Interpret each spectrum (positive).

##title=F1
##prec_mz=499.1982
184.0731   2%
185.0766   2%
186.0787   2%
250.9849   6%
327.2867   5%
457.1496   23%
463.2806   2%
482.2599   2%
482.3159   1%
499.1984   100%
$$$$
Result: Best ion formula, uncertain: C22H38NaO7P2+. This ion alone may not settle the call. (p = 0.73). Eluted at 94 s.
Annotated peaks: m/z 250.9849 C5H10NaO6P2+; m/z 457.1496 C19H32NaO7P2+; m/z 499.1984 C22H38NaO7P2+ (precursor)

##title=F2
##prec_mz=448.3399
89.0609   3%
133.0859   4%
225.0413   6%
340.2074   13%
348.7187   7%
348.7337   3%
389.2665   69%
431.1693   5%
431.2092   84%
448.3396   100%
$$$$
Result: Best ion formula, uncertain: C25H47NNaO4+. Eluted at 96 s.

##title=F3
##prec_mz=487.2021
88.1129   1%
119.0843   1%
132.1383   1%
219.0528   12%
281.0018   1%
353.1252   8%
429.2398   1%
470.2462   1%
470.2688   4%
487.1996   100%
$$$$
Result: Low-mass fragments fit 132.1383 C7H18NO+, 88.1129 C5H14N+. Eluted at 107 s.

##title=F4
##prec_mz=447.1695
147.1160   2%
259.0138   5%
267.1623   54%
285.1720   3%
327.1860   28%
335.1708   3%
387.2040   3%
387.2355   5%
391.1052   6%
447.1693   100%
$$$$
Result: Losses from the precursor: C4H8 to 391.1052. Formula candidates: C21H27N4O5S+ (86% of fragment height). Eluted at 86 s.

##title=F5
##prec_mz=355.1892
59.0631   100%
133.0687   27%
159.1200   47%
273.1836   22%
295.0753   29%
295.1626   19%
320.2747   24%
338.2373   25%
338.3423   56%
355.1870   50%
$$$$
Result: Best ion formula, uncertain: C22H27O4+. This ion alone may not settle the call. Eluted at 90 s.

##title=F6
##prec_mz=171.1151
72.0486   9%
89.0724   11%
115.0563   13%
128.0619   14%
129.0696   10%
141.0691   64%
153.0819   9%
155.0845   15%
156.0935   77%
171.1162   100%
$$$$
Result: Low-mass fragments fit 141.0691 C11H9+, 129.0696 C10H9+. Eluted at 85 s.

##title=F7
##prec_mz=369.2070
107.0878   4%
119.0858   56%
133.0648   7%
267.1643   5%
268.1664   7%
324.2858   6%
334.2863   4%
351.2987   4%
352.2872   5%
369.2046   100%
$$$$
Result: Low-mass fragments fit 119.0858 C9H11+. Eluted at 81 s.

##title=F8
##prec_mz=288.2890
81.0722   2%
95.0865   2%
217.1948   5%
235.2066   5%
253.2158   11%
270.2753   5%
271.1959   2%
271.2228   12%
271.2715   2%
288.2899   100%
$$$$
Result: Best ion formula, uncertain: C17H38NO2+. The call may need more than this one scan. Eluted at 80 s.

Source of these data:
Study design: Glioblastoma stem-like cells (GSC 8-11) were transduced with lentiviral shRNA against ACADM (two hairpins) or a scrambled control to see how lipid levels change when ACADM is knocked down. Each sample was split into four replicates for lipidomics.
Run type: pooled QC
Title: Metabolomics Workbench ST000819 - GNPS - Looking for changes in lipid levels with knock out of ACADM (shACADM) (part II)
